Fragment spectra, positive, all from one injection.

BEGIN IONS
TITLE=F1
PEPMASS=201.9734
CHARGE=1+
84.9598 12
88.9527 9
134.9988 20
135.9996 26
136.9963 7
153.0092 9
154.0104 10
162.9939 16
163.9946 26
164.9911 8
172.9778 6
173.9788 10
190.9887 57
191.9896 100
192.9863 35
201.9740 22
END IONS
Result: Reads as calcium adduct ion (CaC9H5NCl+). Estimated probability 0.64. RT 14 s.

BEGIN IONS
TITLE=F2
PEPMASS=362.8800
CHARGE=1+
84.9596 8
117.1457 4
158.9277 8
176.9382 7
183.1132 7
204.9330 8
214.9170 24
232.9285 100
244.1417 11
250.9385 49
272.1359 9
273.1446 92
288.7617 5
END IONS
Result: Likely inorganic or metal-containing ion. Estimated probability 0.80. RT 14 s.

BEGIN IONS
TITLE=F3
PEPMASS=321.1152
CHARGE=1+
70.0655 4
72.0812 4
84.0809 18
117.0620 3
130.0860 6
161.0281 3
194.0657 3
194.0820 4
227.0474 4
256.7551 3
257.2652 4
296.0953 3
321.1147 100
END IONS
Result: By mass alone: 84.0809 C5H10N+, 72.0812 C4H10N+, 70.0655 C4H8N+. RT 19 s.

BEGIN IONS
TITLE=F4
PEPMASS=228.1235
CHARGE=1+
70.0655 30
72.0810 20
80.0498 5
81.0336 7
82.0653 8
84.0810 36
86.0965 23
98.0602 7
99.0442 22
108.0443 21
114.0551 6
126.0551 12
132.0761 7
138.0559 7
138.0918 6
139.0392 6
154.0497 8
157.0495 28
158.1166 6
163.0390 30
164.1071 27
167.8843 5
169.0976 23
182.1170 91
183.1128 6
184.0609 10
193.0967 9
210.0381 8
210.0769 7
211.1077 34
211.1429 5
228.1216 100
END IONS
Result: Neutral losses: CH2O2 + H2O to 164.1071. Ion formula probably C11H18NO4+. Likely class: Carboxylic acids and derivatives. Estimated probability 0.56. RT 27 s.

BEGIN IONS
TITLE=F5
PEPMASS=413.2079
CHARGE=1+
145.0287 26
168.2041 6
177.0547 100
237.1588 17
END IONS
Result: Ion C23H29N2O5+, likely [M+H]+ of C23H28N2O5; structure open. Likely class: Cinnamic acids and derivatives. This scan alone may not settle the call. Estimated probability 0.81. RT 212 s.
Chance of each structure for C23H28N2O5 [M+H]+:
- 0.13 COc1cc(C=CC(=O)NCCCCNC(=O)CCc2ccc(O)cc2)ccc1O (in silico)
- 0.03 COc1cc(C=CC(=O)N(CCCCN)C(=O)CCc2ccc(O)cc2)ccc1O (in silico)
- 0.84 none of these

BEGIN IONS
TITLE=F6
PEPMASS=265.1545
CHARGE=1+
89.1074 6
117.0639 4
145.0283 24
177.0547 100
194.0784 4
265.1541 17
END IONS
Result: Tentatively Feruloylputrescine, COc1cc(C=CC(=O)NCCCCN)ccc1O (C14H20N2O3, [M+H]+). Likely class: Cinnamic acids and derivatives. Estimated probability 0.69. RT 227 s.
Chance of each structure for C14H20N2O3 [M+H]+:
- 0.69 Feruloylputrescine, COc1cc(C=CC(=O)NCCCCN)ccc1O
- 0.31 none of these

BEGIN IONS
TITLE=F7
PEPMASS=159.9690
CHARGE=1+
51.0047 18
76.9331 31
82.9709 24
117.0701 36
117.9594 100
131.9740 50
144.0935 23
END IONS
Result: Likely inorganic or metal-containing ion. Estimated probability 0.80. RT 314 s.

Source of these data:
Organism: Mus musculus
Acquired on: Q Exactive
Method: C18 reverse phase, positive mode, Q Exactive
Strain: C57BL/6N
Latitude and longitude as deposited: 40.10 N, 107.25 W
Time: day 48
Social defeat: SD
Setting: normal light:dark cycle
Treatment: vehicle (borate-buffered saline)
Material: feces
Data set: ONR Primary - Stool
Repository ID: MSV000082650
